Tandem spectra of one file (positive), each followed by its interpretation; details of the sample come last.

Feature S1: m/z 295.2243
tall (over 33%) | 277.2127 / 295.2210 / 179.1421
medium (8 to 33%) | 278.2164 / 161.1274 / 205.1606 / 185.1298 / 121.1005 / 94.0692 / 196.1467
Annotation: Mass differences fit H2O to 277.2127. No formula scored well. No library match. Retention time: 6.1 min.

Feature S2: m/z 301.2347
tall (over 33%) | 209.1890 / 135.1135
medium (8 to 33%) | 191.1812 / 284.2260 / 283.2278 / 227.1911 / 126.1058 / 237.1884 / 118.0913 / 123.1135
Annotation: A weak lead: MG 14:1, C17H32O4, [M+H]+. Retention time: 6.1 min.

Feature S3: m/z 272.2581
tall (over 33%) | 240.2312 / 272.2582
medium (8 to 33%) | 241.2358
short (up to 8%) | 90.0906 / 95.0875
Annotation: Likely N-(3-methoxypropyl)dodecanamide, CCCCCCCCCCCC(=O)NCCCOC or a close isomer (C16H33NO2, [M+H]+). Likely class: Fatty Acyls. Retention time: 6.1 min.
Ranked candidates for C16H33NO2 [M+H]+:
  0.79 N-(3-methoxypropyl)dodecanamide, CCCCCCCCCCCC(=O)NCCCOC
  0.21 other
Peaks:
  m/z 272.2582 C16H34NO2+ precursor
  m/z 240.2312 C15H30NO+ (CH4O lost)
  m/z 90.0906 C4H12NO+ (C12H22O lost)

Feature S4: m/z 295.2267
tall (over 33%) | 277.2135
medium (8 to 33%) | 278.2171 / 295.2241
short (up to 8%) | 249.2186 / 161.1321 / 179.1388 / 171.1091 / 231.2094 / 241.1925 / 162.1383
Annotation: Likely formula C18H30O3 ([M+H]+, ion C18H31O3+). Retention time: 6.1 min.
Peaks:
  m/z 295.2241 C18H31O3+ precursor
  m/z 277.2135 C18H29O2+ (H2O lost)
  m/z 231.2094 C17H27+ (CH2O2 + H2O lost)
  m/z 161.1321 C12H17+ (C6H14O3 lost)

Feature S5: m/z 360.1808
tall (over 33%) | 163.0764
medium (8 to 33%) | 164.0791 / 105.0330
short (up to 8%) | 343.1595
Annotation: Tentatively Di(propylene glycol) dibenzoate, CC(COCC(C)OC(=O)c1ccccc1)OC(=O)c1ccccc1 or a related isomer (C20H22O5, [M+NH4]+). This scan alone may not settle the call. Retention time: 6.1 min.
Ranked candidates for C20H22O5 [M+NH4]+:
  0.26 Di(propylene glycol) dibenzoate, CC(COCC(C)OC(=O)c1ccccc1)OC(=O)c1ccccc1
  0.09 2-(2-benzoyloxypropoxy)propyl benzoate, CC(COC(=O)c1ccccc1)OCC(C)OC(=O)c1ccccc1
  0.08 2-(1-benzoyloxypropan-2-yloxy)propyl benzoate, CC(COC(=O)c1ccccc1)OC(C)COC(=O)c1ccccc1
  0.06 3-(3-benzoyloxypropoxy)propyl benzoate, O=C(OCCCOCCCOC(=O)c1ccccc1)c1ccccc1
  0.51 other
Peaks:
  m/z 163.0764 C10H11O2+ (C10H15NO3 lost)
  m/z 105.0330 C7H5O+

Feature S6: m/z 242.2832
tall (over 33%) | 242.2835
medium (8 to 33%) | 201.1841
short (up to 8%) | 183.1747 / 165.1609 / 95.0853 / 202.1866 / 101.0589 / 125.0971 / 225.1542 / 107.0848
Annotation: Tentative composition C16H36N+. This scan alone may not settle the call. Retention time: 6.2 min.

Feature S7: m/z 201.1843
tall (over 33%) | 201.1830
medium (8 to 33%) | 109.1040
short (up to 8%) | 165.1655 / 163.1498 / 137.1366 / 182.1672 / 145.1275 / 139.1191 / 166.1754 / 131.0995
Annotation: Tentative composition C12H25O2+. Retention time: 6.2 min.

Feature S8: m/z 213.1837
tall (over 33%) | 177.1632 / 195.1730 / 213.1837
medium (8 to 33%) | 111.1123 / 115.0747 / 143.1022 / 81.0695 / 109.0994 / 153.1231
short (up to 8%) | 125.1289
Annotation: Likely formula C13H24O2 ([M+H]+, ion C13H25O2+). Likely class: Lactones. Retention time: 6.2 min.
Ranked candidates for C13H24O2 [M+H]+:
  0.06 delta-Tridecalactone, CCCCCCCCC1CCCC(=O)O1
  0.05 8-hexyloxocan-2-one, CCCCCCC1CCCCCC(=O)O1
  0.04 5-nonyloxolan-2-one, CCCCCCCCCC1CCC(=O)O1
  0.03 6-hexyl-5,5-dimethyloxan-2-one, CCCCCCC1OC(=O)CCC1(C)C
  0.82 other
Peaks:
  m/z 213.1837 C13H25O2+ precursor
  m/z 195.1730 C13H23O+ (H2O lost)
  m/z 177.1632 C13H21+ (2 H2O lost)
  m/z 115.0747 C6H11O2+ (C7H14 lost)
  m/z 81.0695 C6H9+ (C7H16O2 lost)

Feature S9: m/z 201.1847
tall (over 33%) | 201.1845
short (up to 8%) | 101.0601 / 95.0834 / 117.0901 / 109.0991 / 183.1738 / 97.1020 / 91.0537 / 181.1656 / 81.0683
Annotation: The ion is C12H25O2+. Retention time: 6.2 min.

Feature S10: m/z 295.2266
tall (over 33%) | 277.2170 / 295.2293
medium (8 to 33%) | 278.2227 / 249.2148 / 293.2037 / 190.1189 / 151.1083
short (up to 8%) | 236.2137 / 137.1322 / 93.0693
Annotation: Mass differences fit H2O to 277.2170. Tentative formulas, best first: C18H31O3+ 0.95. The first would be C18H30O3 as [M+H]+. If C18H31O3+: main product ions: 277.2170 C18H29O2+, 137.1322 C10H17+, 93.0693 C7H9+. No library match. Retention time: 6.2 min.

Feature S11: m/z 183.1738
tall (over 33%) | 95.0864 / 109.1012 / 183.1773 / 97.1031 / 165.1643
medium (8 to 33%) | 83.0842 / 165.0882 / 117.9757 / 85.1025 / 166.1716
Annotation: Mass differences fit H2O to 165.1643. Small ions: 165.1643 C12H21+, 109.1012 C8H13+, 95.0864 C7H11+, 83.0842 C6H11+. No formula scored well. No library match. Retention time: 6.2 min.

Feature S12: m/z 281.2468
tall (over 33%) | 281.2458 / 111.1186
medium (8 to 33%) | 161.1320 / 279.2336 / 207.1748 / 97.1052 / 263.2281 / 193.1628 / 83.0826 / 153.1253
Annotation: Tentative composition C18H33O2+. Much of the strong signal is not assigned to this ion. Retention time: 6.2 min.

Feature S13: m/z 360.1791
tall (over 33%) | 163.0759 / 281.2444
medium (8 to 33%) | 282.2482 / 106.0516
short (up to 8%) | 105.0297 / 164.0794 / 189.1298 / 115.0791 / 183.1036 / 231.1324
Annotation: Tentative composition C20H26NO5+. Retention time: 6.2 min.
Peaks:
  m/z 163.0759 C10H11O2+ (C10H15NO3 lost)

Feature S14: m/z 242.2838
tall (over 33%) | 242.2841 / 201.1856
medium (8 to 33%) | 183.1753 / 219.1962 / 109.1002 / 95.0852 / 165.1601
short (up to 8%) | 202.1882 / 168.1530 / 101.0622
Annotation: Tentative composition C16H36N+. This scan alone may not settle the call. Much of the strong signal is not assigned to this ion. Retention time: 6.2 min.

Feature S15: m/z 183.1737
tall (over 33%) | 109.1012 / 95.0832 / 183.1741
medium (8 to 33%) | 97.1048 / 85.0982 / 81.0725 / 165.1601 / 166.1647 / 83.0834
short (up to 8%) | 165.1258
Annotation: The ion is C12H23O+. This scan alone may not settle the call. Retention time: 6.2 min.

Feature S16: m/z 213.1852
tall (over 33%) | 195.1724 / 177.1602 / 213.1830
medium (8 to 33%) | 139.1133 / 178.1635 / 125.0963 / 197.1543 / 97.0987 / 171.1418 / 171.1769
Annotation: Tentatively delta-Tridecalactone, CCCCCCCCC1CCCC(=O)O1 or a related isomer (C13H24O2, [M+H]+). Retention time: 6.2 min.

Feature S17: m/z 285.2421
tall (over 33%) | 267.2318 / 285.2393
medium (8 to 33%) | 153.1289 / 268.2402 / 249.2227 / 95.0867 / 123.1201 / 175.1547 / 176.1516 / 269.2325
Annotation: Likely formula C17H32O3 ([M+H]+, ion C17H33O3+). Retention time: 6.2 min.
Peaks:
  m/z 285.2393 C17H33O3+ precursor
  m/z 267.2318 C17H31O2+ (H2O lost)
  m/z 249.2227 C17H29O+ (2 H2O lost)
  m/z 95.0867 C7H11+ (C10H22O3 lost)

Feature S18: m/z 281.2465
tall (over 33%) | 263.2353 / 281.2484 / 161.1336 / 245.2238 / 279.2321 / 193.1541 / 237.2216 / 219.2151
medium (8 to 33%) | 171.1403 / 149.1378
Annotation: The ion is C18H33O2+. Much of the strong signal is not assigned to this ion. Retention time: 6.2 min.

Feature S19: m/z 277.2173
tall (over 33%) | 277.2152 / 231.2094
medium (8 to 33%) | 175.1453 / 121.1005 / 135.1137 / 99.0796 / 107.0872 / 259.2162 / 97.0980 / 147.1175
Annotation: Tentative composition C18H29O2+. Retention time: 6.2 min.

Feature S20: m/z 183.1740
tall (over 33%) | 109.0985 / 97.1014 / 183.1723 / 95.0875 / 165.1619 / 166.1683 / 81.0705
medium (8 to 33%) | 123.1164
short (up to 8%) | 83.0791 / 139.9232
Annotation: Small ions: 123.1164 C9H15+, 97.1014 C7H13+, 81.0705 C6H9+. No formula scored well. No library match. Retention time: 6.2 min.

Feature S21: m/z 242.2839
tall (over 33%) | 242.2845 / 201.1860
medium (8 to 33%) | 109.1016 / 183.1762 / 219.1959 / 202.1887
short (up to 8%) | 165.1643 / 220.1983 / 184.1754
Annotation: Tentative composition C16H36N+. This scan alone may not settle the call. Much of the strong signal is not assigned to this ion. Retention time: 6.2 min.

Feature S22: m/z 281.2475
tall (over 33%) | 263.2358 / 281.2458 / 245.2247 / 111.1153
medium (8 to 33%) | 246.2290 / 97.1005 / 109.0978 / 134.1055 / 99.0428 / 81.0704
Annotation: The ion is C18H33O2+. Retention time: 6.3 min.

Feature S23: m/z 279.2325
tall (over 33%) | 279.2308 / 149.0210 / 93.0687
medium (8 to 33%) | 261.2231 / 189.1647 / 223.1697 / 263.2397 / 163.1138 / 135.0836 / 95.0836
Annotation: Tentative composition C18H31O2+. Retention time: 6.3 min.

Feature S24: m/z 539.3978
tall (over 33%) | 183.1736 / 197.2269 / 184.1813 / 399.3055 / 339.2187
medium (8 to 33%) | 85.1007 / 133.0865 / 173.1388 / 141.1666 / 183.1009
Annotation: Small ions: 85.1007 C6H13+. No formula scored well. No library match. Retention time: 6.3 min.

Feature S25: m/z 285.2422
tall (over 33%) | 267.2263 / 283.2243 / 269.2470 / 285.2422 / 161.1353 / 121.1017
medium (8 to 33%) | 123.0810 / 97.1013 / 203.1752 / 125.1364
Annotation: Tentative composition C17H33O3+. Much of the strong signal is not assigned to this ion. Retention time: 6.3 min.

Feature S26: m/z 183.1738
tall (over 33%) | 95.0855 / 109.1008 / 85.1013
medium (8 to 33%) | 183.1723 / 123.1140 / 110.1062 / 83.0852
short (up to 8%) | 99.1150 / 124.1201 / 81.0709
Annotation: Tentatively Dodecanoic acid, CCCCCCCCCCCC(=O)O or a related isomer (C12H24O2, [M+H-H2O]+). Retention time: 6.3 min.
Ranked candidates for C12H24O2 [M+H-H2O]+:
  0.62 Dodecanoic acid, CCCCCCCCCCCC(=O)O
  0.38 other
Peaks:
  m/z 183.1723 C12H23O+ precursor
  m/z 109.1008 C8H13+ (C4H10O lost)
  m/z 95.0855 C7H11+ (C5H12O lost)
  m/z 85.1013 C6H13+ (C6H10O lost)
  m/z 83.0852 C6H11+ (C6H12O lost)
  m/z 81.0709 C6H9+ (C6H14O lost)

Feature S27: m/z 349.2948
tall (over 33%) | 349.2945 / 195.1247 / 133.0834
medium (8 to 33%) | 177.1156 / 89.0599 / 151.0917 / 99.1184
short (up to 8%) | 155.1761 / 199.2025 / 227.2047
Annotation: The ion is C19H41O5+. This scan alone may not settle the call. Much of the strong signal is not assigned to this ion. Retention time: 6.3 min.

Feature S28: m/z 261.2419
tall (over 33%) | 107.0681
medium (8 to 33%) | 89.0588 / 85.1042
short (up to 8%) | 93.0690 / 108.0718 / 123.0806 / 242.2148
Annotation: The ion is C15H33O3+. This scan alone may not settle the call. Much of the strong signal is not assigned to this ion. Retention time: 6.3 min.

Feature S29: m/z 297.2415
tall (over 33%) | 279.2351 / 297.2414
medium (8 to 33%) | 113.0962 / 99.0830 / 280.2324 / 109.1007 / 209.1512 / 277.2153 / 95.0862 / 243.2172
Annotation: The ion is C18H33O3+. Retention time: 6.3 min.

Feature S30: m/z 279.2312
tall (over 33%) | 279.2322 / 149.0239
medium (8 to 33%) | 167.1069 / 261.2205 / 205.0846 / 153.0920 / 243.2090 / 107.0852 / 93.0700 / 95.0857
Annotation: The ion is C18H31O2+. Retention time: 6.3 min.
Peaks:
  m/z 279.2322 C18H31O2+ precursor
  m/z 261.2205 C18H29O+ (H2O lost)
  m/z 243.2090 C18H27+ (2 H2O lost)
  m/z 167.1069 C10H15O2+ (C8H16 lost)
  m/z 153.0920 C9H13O2+ (C9H18 lost)
  m/z 107.0852 C8H11+ (C10H20O2 lost)
  m/z 95.0857 C7H11+ (C11H20O2 lost)
  m/z 93.0700 C7H9+ (C11H22O2 lost)

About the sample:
Source: Homo sapiens
Instrument: maXis
Preparation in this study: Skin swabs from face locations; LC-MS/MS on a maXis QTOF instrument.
Material: facial skin swab
Time: day 1, 24 hours after first use
Treatment: Colgate facial cleanser
Project: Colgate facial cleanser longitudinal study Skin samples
